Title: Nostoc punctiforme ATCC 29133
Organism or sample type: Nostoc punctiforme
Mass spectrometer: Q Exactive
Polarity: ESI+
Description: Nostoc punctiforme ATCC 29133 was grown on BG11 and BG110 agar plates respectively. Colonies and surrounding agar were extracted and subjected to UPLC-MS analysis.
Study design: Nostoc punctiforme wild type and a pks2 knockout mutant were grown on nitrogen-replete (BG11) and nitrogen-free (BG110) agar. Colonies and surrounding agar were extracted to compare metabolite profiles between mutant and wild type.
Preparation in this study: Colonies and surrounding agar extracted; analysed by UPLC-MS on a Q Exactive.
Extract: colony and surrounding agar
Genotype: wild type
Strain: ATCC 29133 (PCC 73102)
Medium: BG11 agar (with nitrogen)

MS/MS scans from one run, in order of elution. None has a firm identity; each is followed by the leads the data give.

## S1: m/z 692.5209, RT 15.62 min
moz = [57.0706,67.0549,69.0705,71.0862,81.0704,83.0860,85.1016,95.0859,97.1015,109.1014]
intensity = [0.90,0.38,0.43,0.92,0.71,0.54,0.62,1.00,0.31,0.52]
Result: Low-mass fragments fit 109.1014 C8H13+, 97.1015 C7H13+, 95.0859 C7H11+, 85.1016 C6H13+, 83.0860 C6H11+, 81.0704 C6H9+, 71.0862 C5H11+, 69.0705 C5H9+, 67.0549 C5H7+.

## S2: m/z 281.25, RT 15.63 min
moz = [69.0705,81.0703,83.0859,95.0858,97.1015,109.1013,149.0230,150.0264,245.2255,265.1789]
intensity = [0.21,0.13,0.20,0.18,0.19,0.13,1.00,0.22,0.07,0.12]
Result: Low-mass fragments fit 81.0703 C6H9+, 69.0705 C5H9+.

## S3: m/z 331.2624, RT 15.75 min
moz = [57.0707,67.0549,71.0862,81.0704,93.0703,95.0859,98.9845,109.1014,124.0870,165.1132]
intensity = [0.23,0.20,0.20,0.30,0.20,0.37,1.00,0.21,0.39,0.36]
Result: Low-mass fragments fit 124.0870 C6H10N3+, 109.1014 C8H13+, 95.0859 C7H11+, 93.0703 C7H9+, 81.0704 C6H9+, 71.0862 C5H11+, 67.0549 C5H7+.

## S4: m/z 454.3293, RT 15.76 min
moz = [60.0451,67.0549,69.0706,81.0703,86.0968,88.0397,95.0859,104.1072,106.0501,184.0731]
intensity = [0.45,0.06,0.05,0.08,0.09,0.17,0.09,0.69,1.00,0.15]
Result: Low-mass fragments fit 106.0501 C3H8NO3+, 104.1072 C5H14NO+, 95.0859 C7H11+, 88.0397 C3H6NO2+, 86.0968 C5H12N+, 81.0703 C6H9+, 69.0706 C5H9+, 67.0549 C5H7+, 60.0451 C2H6NO+.

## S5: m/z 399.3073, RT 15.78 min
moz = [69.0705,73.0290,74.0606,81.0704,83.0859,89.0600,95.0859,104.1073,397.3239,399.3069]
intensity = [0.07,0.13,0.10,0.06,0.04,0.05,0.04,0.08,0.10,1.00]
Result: Low-mass fragments fit 104.1073 C5H14NO+, 95.0859 C7H11+, 89.0600 C4H9O2+, 83.0859 C6H11+, 81.0704 C6H9+, 74.0606 C3H8NO+, 73.0290 C3H5O2+, 69.0705 C5H9+.

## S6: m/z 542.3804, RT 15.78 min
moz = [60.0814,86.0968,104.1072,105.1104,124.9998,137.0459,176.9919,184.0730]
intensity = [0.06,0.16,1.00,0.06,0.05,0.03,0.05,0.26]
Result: Low-mass fragments fit 104.1072 C5H14NO+, 86.0968 C5H12N+, 60.0814 C3H10N+.

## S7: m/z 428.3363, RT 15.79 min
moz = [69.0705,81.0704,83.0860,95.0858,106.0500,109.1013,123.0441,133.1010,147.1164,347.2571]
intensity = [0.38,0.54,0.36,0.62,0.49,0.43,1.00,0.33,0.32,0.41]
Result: Low-mass fragments fit 133.1010 C10H13+, 123.0441 C7H7O2+, 109.1013 C8H13+, 106.0500 C3H8NO3+, 95.0858 C7H11+, 83.0860 C6H11+, 81.0704 C6H9+, 69.0705 C5H9+.

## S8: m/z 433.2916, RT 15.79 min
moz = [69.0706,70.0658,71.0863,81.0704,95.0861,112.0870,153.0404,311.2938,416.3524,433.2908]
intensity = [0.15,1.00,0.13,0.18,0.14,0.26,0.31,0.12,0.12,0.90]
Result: Low-mass fragments fit 112.0870 C5H10N3+, 95.0861 C7H11+, 81.0704 C6H9+, 71.0863 C5H11+, 70.0658 C4H8N+, 69.0706 C5H9+.

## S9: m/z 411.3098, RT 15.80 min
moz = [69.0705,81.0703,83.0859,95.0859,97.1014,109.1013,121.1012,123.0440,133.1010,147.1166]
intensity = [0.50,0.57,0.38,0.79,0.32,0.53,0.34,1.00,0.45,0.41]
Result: Low-mass fragments fit 123.0440 C7H7O2+, 121.1012 C9H13+, 109.1013 C8H13+, 97.1014 C7H13+, 95.0859 C7H11+, 83.0859 C6H11+, 81.0703 C6H9+, 69.0705 C5H9+.

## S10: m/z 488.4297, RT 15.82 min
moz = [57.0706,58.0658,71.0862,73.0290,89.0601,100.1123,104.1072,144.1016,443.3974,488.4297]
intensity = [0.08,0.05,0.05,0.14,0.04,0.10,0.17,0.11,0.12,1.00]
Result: Low-mass fragments fit 104.1072 C5H14NO+, 100.1123 C6H14N+, 89.0601 C4H9O2+, 73.0290 C3H5O2+, 71.0862 C5H11+, 58.0658 C3H8N+.

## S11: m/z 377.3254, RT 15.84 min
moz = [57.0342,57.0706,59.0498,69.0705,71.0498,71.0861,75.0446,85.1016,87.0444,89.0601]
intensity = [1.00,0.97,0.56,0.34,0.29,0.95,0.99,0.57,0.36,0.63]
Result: Low-mass fragments fit 89.0601 C4H9O2+, 87.0444 C4H7O2+, 85.1016 C6H13+, 75.0446 C3H7O2+, 71.0861 C5H11+, 71.0498 C4H7O+, 69.0705 C5H9+, 59.0498 C3H7O+.

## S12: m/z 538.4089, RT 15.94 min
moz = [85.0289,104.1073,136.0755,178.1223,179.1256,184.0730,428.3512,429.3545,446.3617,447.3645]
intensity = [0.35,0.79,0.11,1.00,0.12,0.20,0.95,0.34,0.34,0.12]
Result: Low-mass fragments fit 136.0755 C8H10NO+, 104.1073 C5H14NO+, 85.0289 C4H5O2+.

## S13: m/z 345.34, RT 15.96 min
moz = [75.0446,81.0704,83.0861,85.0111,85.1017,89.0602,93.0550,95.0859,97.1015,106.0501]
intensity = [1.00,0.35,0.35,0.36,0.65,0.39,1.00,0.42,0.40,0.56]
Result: Low-mass fragments fit 106.0501 C3H8NO3+, 97.1015 C7H13+, 95.0859 C7H11+, 93.0550 C3H9O3+, 89.0602 C4H9O2+, 85.1017 C6H13+, 83.0861 C6H11+, 81.0704 C6H9+, 75.0446 C3H7O2+.

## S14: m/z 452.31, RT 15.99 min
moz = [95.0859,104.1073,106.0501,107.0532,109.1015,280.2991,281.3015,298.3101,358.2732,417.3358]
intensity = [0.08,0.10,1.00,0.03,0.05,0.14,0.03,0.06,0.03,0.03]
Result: Low-mass fragments fit 106.0501 C3H8NO3+, 104.1073 C5H14NO+, 95.0859 C7H11+.

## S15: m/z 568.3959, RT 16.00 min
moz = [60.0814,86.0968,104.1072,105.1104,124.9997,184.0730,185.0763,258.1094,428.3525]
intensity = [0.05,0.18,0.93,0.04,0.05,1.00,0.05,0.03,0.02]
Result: Low-mass fragments fit 104.1072 C5H14NO+, 86.0968 C5H12N+, 60.0814 C3H10N+.

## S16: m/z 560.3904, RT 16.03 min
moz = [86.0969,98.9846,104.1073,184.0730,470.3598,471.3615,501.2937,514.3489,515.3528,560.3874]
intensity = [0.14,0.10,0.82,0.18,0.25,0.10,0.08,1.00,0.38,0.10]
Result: Low-mass fragments fit 104.1073 C5H14NO+, 86.0969 C5H12N+.

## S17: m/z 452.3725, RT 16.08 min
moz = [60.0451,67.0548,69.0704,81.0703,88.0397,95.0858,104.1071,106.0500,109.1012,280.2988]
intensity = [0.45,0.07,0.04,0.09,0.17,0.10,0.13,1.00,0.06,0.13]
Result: Low-mass fragments fit 109.1012 C8H13+, 106.0500 C3H8NO3+, 104.1071 C5H14NO+, 95.0858 C7H11+, 88.0397 C3H6NO2+, 81.0703 C6H9+, 67.0548 C5H7+, 60.0451 C2H6NO+.

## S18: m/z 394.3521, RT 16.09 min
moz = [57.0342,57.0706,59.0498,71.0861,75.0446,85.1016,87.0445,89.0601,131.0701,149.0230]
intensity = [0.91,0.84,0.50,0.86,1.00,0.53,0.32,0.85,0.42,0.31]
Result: Low-mass fragments fit 131.0701 C6H11O3+, 89.0601 C4H9O2+, 87.0445 C4H7O2+, 85.1016 C6H13+, 75.0446 C3H7O2+, 71.0861 C5H11+, 59.0498 C3H7O+.

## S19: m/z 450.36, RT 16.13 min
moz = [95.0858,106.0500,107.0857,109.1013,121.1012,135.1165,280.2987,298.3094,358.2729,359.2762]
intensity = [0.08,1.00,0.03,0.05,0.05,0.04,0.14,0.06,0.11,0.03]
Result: Low-mass fragments fit 106.0500 C3H8NO3+, 95.0858 C7H11+.

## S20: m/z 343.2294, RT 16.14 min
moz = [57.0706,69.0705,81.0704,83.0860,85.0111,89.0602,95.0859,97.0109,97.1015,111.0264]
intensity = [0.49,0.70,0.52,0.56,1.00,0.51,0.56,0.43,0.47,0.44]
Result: Low-mass fragments fit 97.1015 C7H13+, 95.0859 C7H11+, 89.0602 C4H9O2+, 83.0860 C6H11+, 81.0704 C6H9+, 69.0705 C5H9+.

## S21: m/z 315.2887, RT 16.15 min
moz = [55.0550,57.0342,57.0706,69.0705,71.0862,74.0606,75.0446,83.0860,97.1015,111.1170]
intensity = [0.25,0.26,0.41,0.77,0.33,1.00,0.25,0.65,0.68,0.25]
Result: Low-mass fragments fit 111.1170 C8H15+, 97.1015 C7H13+, 83.0860 C6H11+, 75.0446 C3H7O2+, 74.0606 C3H8NO+, 71.0862 C5H11+, 69.0705 C5H9+.

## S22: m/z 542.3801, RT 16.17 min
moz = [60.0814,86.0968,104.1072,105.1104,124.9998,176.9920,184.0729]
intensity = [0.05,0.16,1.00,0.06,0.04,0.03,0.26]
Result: Low-mass fragments fit 104.1072 C5H14NO+, 86.0968 C5H12N+.

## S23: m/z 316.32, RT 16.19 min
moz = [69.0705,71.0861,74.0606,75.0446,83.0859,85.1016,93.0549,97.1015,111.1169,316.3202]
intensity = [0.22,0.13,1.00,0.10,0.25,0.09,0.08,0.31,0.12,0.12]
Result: Low-mass fragments fit 111.1169 C8H15+, 97.1015 C7H13+, 93.0549 C3H9O3+, 85.1016 C6H13+, 83.0859 C6H11+, 75.0446 C3H7O2+, 74.0606 C3H8NO+, 71.0861 C5H11+, 69.0705 C5H9+.

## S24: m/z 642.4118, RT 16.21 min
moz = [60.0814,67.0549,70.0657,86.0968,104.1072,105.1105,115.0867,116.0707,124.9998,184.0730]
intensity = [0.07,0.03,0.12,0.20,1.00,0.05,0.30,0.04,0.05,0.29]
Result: Low-mass fragments fit 115.0867 C5H11N2O+, 104.1072 C5H14NO+, 86.0968 C5H12N+, 70.0657 C4H8N+, 60.0814 C3H10N+.

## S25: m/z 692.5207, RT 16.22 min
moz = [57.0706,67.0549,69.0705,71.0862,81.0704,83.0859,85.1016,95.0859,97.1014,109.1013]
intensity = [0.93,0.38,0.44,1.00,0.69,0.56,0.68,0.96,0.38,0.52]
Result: Low-mass fragments fit 109.1013 C8H13+, 97.1014 C7H13+, 95.0859 C7H11+, 85.1016 C6H13+, 83.0859 C6H11+, 81.0704 C6H9+, 71.0862 C5H11+, 69.0705 C5H9+, 67.0549 C5H7+.

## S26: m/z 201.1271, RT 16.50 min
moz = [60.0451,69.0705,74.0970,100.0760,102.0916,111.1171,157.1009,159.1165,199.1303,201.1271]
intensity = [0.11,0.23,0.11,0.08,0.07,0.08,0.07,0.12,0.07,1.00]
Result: Low-mass fragments fit 111.1171 C8H15+, 69.0705 C5H9+.

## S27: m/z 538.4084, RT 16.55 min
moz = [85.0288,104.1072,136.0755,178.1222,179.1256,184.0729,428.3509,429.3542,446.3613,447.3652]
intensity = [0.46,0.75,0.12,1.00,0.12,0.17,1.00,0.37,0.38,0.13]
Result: Low-mass fragments fit 104.1072 C5H14NO+, 85.0288 C4H5O2+.

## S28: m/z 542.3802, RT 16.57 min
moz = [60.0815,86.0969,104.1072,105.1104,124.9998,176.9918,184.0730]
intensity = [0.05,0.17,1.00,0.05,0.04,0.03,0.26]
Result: Low-mass fragments fit 104.1072 C5H14NO+, 86.0969 C5H12N+, 60.0815 C3H10N+.

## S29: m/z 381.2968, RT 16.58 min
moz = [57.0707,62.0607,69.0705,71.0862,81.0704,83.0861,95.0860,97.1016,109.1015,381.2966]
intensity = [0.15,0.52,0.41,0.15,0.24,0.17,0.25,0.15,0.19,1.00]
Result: Low-mass fragments fit 109.1015 C8H13+, 97.1016 C7H13+, 95.0860 C7H11+, 83.0861 C6H11+, 81.0704 C6H9+, 71.0862 C5H11+, 69.0705 C5H9+, 62.0607 C2H8NO+.

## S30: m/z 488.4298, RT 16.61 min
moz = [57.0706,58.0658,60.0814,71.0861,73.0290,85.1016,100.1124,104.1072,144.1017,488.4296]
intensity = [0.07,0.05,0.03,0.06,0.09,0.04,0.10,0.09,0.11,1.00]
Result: Low-mass fragments fit 104.1072 C5H14NO+, 100.1124 C6H14N+, 85.1016 C6H13+, 73.0290 C3H5O2+, 71.0861 C5H11+, 60.0814 C3H10N+.

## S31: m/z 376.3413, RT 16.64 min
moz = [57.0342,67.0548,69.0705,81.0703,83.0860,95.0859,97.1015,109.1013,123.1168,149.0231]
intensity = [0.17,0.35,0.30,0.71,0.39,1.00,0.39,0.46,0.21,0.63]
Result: Low-mass fragments fit 123.1168 C9H15+, 109.1013 C8H13+, 97.1015 C7H13+, 95.0859 C7H11+, 83.0860 C6H11+, 81.0703 C6H9+, 69.0705 C5H9+, 67.0548 C5H7+.

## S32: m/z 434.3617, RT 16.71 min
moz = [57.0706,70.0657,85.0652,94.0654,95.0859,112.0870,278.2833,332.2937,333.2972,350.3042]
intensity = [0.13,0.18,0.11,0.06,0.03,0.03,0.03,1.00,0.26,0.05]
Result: Low-mass fragments fit 94.0654 C6H8N+, 85.0652 C5H9O+, 70.0657 C4H8N+.

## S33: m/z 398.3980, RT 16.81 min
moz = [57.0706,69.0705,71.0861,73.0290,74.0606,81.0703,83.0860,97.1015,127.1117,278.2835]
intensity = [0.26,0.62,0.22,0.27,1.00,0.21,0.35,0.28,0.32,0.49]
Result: Low-mass fragments fit 127.1117 C8H15O+, 97.1015 C7H13+, 83.0860 C6H11+, 81.0703 C6H9+, 74.0606 C3H8NO+, 73.0290 C3H5O2+, 71.0861 C5H11+, 69.0705 C5H9+.

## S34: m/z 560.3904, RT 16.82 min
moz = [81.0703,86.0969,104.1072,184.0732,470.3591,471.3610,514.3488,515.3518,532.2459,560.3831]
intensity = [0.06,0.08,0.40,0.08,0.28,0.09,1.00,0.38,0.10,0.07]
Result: Low-mass fragments fit 104.1072 C5H14NO+, 86.0969 C5H12N+, 81.0703 C6H9+.
